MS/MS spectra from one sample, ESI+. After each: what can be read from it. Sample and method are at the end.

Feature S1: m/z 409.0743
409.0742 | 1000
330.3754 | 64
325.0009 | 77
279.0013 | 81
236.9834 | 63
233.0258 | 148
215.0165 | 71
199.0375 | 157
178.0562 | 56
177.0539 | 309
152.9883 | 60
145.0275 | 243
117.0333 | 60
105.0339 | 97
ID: Ion formula probably C16H18NaO11+. Elutes at 1.3 min.
Ranked candidates for C16H18O11 [M+Na]+: O-Feruloylgalactaric acid, COc1cc(C=CC(=O)OC(C(=O)O)C(O)C(O)C(O)C(=O)O)ccc1O (0.21) | COc1cc(C=CC(=O)OC(C(O)C(=O)O)C(O)C(O)C(=O)O)ccc1O (in silico) (0.03) | none of these (0.76)
Peak formulas, by exact mass: 105.0339 = C7H5O+ | 117.0333 = C8H5O+ | 199.0375 = C10H8NaO3+ | 215.0165 = C6H8NaO7+ | 279.0013 = C8H7O11+ | 409.0742 = C16H18NaO11+ (precursor)

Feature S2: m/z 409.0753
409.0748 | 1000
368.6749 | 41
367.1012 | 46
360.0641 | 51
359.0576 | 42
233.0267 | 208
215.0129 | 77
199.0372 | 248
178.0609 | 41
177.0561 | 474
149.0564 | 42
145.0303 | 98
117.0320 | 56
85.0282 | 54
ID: Ion formula probably C16H18NaO11+. Elutes at 1.4 min.
Ranked candidates for C16H18O11 [M+Na]+: O-Feruloylgalactaric acid, COc1cc(C=CC(=O)OC(C(=O)O)C(O)C(O)C(O)C(=O)O)ccc1O (0.15) | none of these (0.85)
Peak formulas, by exact mass: 85.0282 = C4H5O2+ | 117.0320 = C6H6NaO+ | 149.0564 = C7H10NaO2+ | 177.0561 = C10H9O3+ | 199.0372 = C10H8NaO3+ | 233.0267 = C6H10NaO8+ | 359.0576 = C12H16NaO11+ | 409.0748 = C16H18NaO11+ (precursor)

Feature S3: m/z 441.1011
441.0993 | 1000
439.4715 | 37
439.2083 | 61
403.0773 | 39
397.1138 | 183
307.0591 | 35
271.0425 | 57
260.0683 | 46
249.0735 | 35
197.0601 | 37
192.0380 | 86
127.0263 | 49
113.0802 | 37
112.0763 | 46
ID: Ion formula probably C17H22NaO12+. This scan alone may not settle the call. Elutes at 1.4 min.
Peak formulas, by exact mass: 197.0601 = C13H9O2+ | 249.0735 = C11H14NaO5+ | 271.0425 = C9H12NaO8+ | 397.1138 = C16H22NaO10+ | 441.0993 = C17H22NaO12+ (precursor)

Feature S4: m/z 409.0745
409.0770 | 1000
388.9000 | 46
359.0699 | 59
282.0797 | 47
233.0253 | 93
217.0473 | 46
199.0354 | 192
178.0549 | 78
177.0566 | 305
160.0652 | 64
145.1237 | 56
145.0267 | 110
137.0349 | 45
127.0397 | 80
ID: Ion formula probably C16H18NaO11+. Elutes at 1.4 min.

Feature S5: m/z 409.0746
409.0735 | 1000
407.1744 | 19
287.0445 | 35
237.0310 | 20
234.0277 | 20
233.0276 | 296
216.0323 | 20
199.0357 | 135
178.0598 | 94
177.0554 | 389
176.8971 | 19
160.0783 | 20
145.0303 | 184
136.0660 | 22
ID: Likely O-Feruloylgalactaric acid, COc1cc(C=CC(=O)OC(C(=O)O)C(O)C(O)C(O)C(=O)O)ccc1O (C16H18O11, [M+Na]+). Likely class: Organooxygen compounds. Elutes at 1.5 min.
Ranked candidates for C16H18O11 [M+Na]+: O-Feruloylgalactaric acid, COc1cc(C=CC(=O)OC(C(=O)O)C(O)C(O)C(O)C(=O)O)ccc1O (0.81) | none of these (0.19)
Peak formulas, by exact mass: 177.0554 = C10H9O3+ feruloyl acylium | 199.0357 = C10H8NaO3+ | 409.0735 = C16H18NaO11+ (precursor)

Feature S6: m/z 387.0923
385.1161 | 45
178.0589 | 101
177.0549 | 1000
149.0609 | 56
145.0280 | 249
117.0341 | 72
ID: [M+H]+ of C16H18O11; best candidate, uncertain: O-Feruloylgalactaric acid, COc1cc(C=CC(=O)OC(C(=O)O)C(O)C(O)C(O)C(=O)O)ccc1O. Elutes at 1.5 min.
Ranked candidates for C16H18O11 [M+H]+: O-Feruloylgalactaric acid, COc1cc(C=CC(=O)OC(C(=O)O)C(O)C(O)C(O)C(=O)O)ccc1O (0.50) | none of these (0.50)
Peak formulas, by exact mass: 117.0341 = C8H5O+ | 145.0280 = C9H5O2+ | 149.0609 = C9H9O2+ | 177.0549 = C10H9O3+

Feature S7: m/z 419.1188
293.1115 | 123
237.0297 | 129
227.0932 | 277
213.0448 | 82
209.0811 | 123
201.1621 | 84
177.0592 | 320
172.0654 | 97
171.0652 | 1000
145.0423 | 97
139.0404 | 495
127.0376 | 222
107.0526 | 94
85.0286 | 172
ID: Ion formula probably C17H23O12+. Elutes at 1.5 min.
Peak formulas, by exact mass: 85.0286 = C4H5O2+ | 139.0404 = C7H7O3+ | 171.0652 = C8H11O4+ | 209.0811 = C11H13O4+ | 227.0932 = C11H15O5+

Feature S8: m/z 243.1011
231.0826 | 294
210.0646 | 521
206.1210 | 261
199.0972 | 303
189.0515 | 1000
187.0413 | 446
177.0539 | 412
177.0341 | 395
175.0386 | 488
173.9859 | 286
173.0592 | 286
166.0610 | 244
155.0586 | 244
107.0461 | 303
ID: Losses from the precursor: C5H8 to 175.0386. Formula: undetermined. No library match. Elutes at 1.5 min.

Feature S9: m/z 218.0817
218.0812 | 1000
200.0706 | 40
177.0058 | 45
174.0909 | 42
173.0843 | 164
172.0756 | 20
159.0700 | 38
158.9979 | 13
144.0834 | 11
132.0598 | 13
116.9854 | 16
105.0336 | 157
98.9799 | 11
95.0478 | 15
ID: [M+H]+ of C12H11NO3; best candidate, uncertain: 2-(1-methyl-4-oxoquinolin-2-yl)acetic acid, Cn1c(CC(=O)O)cc(=O)c2ccccc21. Likely class: Quinolines and derivatives. This scan alone may not settle the call. Elutes at 1.5 min.
Ranked candidates for C12H11NO3 [M+H]+: 2-(1-methyl-4-oxoquinolin-2-yl)acetic acid, Cn1c(CC(=O)O)cc(=O)c2ccccc21 (0.54) | 2-(1-methyl-2-oxoquinolin-4-yl)acetic acid, Cn1c(=O)cc(CC(=O)O)c2ccccc21 (0.05) | none of these (0.41)
Peak formulas, by exact mass: 105.0336 = C7H5O+ | 172.0756 = C11H10NO+ | 174.0909 = C11H12NO+ | 200.0706 = C12H10NO2+ | 218.0812 = C12H12NO3+ (precursor)

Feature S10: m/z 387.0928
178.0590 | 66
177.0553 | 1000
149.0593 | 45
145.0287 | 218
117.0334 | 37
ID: [M+H]+ of C16H18O11; best candidate, uncertain: O-Feruloylgalactaric acid, COc1cc(C=CC(=O)OC(C(=O)O)C(O)C(O)C(O)C(=O)O)ccc1O. Elutes at 1.5 min.
Ranked candidates for C16H18O11 [M+H]+: O-Feruloylgalactaric acid, COc1cc(C=CC(=O)OC(C(=O)O)C(O)C(O)C(O)C(=O)O)ccc1O (0.50) | none of these (0.50)
Peak formulas, by exact mass: 145.0287 = C9H5O2+ | 149.0593 = C9H9O2+ | 177.0553 = C10H9O3+

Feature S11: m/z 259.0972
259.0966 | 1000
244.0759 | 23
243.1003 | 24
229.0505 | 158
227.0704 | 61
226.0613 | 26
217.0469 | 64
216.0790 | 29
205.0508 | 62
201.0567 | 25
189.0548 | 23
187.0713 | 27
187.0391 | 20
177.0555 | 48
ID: Ion C15H15O4+, likely [M+H]+ of C15H14O4; structure open. Elutes at 1.5 min.
Peak formulas, by exact mass: 177.0555 = C10H9O3+ | 187.0391 = C11H7O3+ | 189.0548 = C11H9O3+ | 201.0567 = C12H9O3+ | 205.0508 = C11H9O4+ | 227.0704 = C14H11O3+ | 229.0505 = C13H9O4+ | 259.0966 = C15H15O4+ (precursor)

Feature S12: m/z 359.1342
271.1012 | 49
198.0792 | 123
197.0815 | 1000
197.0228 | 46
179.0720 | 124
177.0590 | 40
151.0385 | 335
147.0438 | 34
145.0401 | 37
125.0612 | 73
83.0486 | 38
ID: Tentatively COc1cc(C(=O)CCOC2OC(CO)C(O)C(O)C2O)ccc1O or a related isomer (C16H22O9, [M+H]+). Elutes at 1.6 min.
Ranked candidates for C16H22O9 [M+H]+: COc1cc(C(=O)CCOC2OC(CO)C(O)C(O)C2O)ccc1O (0.18) | none of these (0.82)
Peak formulas, by exact mass: 125.0612 = C7H9O2+ | 151.0385 = C8H7O3+ | 179.0720 = C10H11O3+ | 197.0815 = C10H13O4+ | 271.1012 = C9H19O9+

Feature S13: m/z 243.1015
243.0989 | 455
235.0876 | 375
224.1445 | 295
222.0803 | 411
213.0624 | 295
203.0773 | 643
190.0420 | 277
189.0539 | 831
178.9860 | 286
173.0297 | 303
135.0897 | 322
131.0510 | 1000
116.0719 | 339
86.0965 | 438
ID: Low-mass fragments fit 86.0965 C5H12N+. Possible markers: 86.0965 (leucine or isoleucine immonium). Formula: undetermined. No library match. Elutes at 1.6 min.

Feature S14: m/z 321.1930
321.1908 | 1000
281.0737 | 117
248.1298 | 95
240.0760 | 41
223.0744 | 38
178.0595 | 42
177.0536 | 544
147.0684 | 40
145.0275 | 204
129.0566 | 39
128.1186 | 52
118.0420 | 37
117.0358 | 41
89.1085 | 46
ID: Ion C16H25N4O3+, likely [M+H]+ of C16H24N4O3; structure open. Elutes at 1.6 min.
Ranked candidates for C16H24N4O3 [M+H]+: COc1cc(C=CC(=O)NCCCCCNC(=N)N)ccc1O (in silico) (0.14) | COc1cc(C=CC(=O)NCCCCN(C)C(=N)N)ccc1O (in silico) (0.04) | none of these (0.82)
Peak formulas, by exact mass: 89.1085 = C4H13N2+ | 128.1186 = C6H14N3+ | 248.1298 = C14H18NO3+ | 321.1908 = C16H25N4O3+ (precursor)

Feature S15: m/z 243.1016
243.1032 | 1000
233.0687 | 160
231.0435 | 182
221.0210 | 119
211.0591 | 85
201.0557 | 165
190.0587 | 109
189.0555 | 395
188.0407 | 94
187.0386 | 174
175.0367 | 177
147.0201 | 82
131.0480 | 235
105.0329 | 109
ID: Ion formula C15H15O3+; adduct and structure open. Elutes at 1.6 min.

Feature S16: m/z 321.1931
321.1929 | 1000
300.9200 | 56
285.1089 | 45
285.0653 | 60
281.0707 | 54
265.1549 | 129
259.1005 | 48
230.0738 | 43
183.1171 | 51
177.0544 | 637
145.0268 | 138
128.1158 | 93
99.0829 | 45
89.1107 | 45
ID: Ion C16H25N4O3+, likely [M+H]+ of C16H24N4O3; structure open. Elutes at 1.6 min.
Ranked candidates for C16H24N4O3 [M+H]+: COc1cc(C=CC(=O)NCCCCCNC(=N)N)ccc1O (in silico) (0.11) | CNCCCCN=C(N)NC(=O)C=Cc1ccc(O)c(OC)c1 (0.05) | none of these (0.84)
Peak formulas, by exact mass: 177.0544 = C10H9O3+ | 183.1171 = C14H15+ | 265.1549 = C14H21N2O3+ | 321.1929 = C16H25N4O3+ (precursor)

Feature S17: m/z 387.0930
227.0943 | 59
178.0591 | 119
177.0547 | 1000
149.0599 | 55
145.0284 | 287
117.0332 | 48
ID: [M+H]+ of C16H18O11; best candidate, uncertain: O-Feruloylgalactaric acid, COc1cc(C=CC(=O)OC(C(=O)O)C(O)C(O)C(O)C(=O)O)ccc1O. Elutes at 1.7 min.
Ranked candidates for C16H18O11 [M+H]+: O-Feruloylgalactaric acid, COc1cc(C=CC(=O)OC(C(=O)O)C(O)C(O)C(O)C(=O)O)ccc1O (0.50) | none of these (0.50)
Peak formulas, by exact mass: 117.0332 = C8H5O+ | 145.0284 = C9H5O2+ | 149.0599 = C9H9O2+ | 177.0547 = C10H9O3+

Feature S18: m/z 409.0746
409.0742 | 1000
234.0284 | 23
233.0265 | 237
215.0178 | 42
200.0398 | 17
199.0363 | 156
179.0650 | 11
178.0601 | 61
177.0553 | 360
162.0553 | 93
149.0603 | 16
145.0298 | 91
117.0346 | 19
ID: Likely O-Feruloylgalactaric acid, COc1cc(C=CC(=O)OC(C(=O)O)C(O)C(O)C(O)C(=O)O)ccc1O (C16H18O11, [M+Na]+). Elutes at 1.7 min.
Ranked candidates for C16H18O11 [M+Na]+: O-Feruloylgalactaric acid, COc1cc(C=CC(=O)OC(C(=O)O)C(O)C(O)C(O)C(=O)O)ccc1O (0.85) | none of these (0.15)
Peak formulas, by exact mass: 117.0346 = C8H5O+ | 145.0298 = C9H5O2+ | 149.0603 = C9H9O2+ from *C=Cc1ccc(O)c(OC)c1 | 177.0553 = C10H9O3+ feruloyl acylium | 199.0363 = C10H8NaO3+ | 233.0265 = C6H10NaO8+ | 409.0742 = C16H18NaO11+ (precursor)

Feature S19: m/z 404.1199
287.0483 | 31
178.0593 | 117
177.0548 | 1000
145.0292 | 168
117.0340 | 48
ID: Likely O-Feruloylgalactaric acid, COc1cc(C=CC(=O)OC(C(=O)O)C(O)C(O)C(O)C(=O)O)ccc1O (C16H18O11, [M+NH4]+). Elutes at 1.7 min.
Ranked candidates for C16H18O11 [M+NH4]+: O-Feruloylgalactaric acid, COc1cc(C=CC(=O)OC(C(=O)O)C(O)C(O)C(O)C(=O)O)ccc1O (0.82) | none of these (0.18)
Peak formulas, by exact mass: 117.0340 = C8H5O+ | 145.0292 = C9H5O2+ | 177.0548 = C10H9O3+ feruloyl acylium

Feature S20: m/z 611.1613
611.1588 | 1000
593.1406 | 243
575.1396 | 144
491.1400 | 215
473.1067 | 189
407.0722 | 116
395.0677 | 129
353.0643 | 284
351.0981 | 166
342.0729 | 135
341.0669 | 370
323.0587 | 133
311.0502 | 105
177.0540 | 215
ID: Ion formula probably C27H31O16+. Elutes at 1.7 min.
Peak formulas, by exact mass: 177.0540 = C10H9O3+ | 323.0587 = C11H15O11+ | 341.0669 = C18H13O7+ | 353.0643 = C19H13O7+ | 395.0677 = C10H19O16+ | 473.1067 = C23H21O11+ | 491.1400 = C20H27O14+ | 575.1396 = C27H27O14+ | 611.1588 = C27H31O16+ (precursor)

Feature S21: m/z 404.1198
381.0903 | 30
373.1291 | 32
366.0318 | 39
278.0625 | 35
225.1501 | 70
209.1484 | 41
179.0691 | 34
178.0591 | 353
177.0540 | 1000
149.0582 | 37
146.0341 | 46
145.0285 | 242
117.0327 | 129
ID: Likely O-Feruloylgalactaric acid, COc1cc(C=CC(=O)OC(C(=O)O)C(O)C(O)C(O)C(=O)O)ccc1O (C16H18O11, [M+NH4]+). Elutes at 1.7 min.
Ranked candidates for C16H18O11 [M+NH4]+: O-Feruloylgalactaric acid, COc1cc(C=CC(=O)OC(C(=O)O)C(O)C(O)C(O)C(=O)O)ccc1O (0.78) | none of these (0.22)
Peak formulas, by exact mass: 117.0327 = C8H5O+ | 145.0285 = C9H5O2+ | 177.0540 = C10H9O3+ feruloyl acylium | 225.1501 = C13H21O3+

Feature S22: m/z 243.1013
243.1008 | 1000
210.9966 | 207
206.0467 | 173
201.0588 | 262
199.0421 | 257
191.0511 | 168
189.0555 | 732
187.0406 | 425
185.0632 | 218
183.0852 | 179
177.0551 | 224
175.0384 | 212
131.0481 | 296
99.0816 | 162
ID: Ion formula C15H15O3+; adduct and structure open. Elutes at 1.7 min.

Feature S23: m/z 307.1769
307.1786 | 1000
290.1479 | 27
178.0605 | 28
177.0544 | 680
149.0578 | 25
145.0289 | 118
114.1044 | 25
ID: Likely Feruloyl agmatine, COc1cc(C=CC(=O)NCCCCNC(=N)N)ccc1O (C15H22N4O3, [M+H]+). Elutes at 1.8 min.
Ranked candidates for C15H22N4O3 [M+H]+: Feruloyl agmatine, COc1cc(C=CC(=O)NCCCCNC(=N)N)ccc1O (0.85) | none of these (0.15)
Peak formulas, by exact mass: 145.0289 = C9H5O2+ | 177.0544 = C10H9O3+ feruloyl acylium | 307.1786 = C15H23N4O3+ (precursor)

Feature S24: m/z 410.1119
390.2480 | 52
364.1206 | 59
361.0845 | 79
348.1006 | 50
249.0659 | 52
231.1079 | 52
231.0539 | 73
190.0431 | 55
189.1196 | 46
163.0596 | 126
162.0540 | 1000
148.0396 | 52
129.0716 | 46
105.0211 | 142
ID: Ion C18H20NO10+, likely [M+H]+ of C18H19NO10; structure open. This scan alone may not settle the call. Elutes at 1.8 min.
Peak formulas, by exact mass: 148.0396 = C8H6NO2+ | 162.0540 = C9H8NO2+

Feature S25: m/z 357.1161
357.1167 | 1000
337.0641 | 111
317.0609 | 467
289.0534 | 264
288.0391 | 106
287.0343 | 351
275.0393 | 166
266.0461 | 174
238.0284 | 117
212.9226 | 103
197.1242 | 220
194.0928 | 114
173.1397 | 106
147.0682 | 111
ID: Ion formula probably C16H21O9+. This scan alone may not settle the call. Some main peaks are unassigned, so the spectrum may be mixed. Elutes at 1.8 min.

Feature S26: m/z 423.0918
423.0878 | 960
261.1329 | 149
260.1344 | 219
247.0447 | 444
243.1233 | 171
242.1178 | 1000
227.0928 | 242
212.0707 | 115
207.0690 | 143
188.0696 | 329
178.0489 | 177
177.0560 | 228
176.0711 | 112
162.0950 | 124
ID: Ion formula C17H20NaO11+; adduct and structure open. This scan alone may not settle the call. Elutes at 1.8 min.

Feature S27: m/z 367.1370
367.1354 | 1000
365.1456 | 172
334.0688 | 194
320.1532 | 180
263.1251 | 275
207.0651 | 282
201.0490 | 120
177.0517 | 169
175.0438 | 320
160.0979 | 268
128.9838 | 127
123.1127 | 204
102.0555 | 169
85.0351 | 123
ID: Ion formula probably C16H24NaO8+. This scan alone may not settle the call. Elutes at 1.9 min.

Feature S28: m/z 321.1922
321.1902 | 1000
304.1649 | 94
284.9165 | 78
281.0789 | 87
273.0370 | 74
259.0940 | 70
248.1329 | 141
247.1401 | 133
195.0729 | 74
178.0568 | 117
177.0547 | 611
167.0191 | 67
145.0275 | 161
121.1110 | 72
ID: Ion C16H25N4O3+, likely [M+H]+ of C16H24N4O3; structure open. Elutes at 1.9 min.

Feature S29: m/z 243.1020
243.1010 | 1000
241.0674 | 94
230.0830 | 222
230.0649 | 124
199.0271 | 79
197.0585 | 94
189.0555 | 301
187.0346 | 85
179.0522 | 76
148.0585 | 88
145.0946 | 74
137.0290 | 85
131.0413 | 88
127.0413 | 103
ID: Ion formula probably C15H15O3+. Elutes at 1.9 min.

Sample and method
Sample origin: Citrus sinensis
MS platform: maXis 4G
Preparation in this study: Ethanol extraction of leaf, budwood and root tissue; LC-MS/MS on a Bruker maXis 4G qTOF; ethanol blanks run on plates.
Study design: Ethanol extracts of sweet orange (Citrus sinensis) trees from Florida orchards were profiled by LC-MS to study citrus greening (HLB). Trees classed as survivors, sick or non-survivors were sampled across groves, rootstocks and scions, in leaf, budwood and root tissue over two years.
Genotype: rootstock Cleopatra Mandarin
Setting: orchard grove
Extract: ethanol
Strain: Temple scion
Material: Roots
Disease rating: 3
Title: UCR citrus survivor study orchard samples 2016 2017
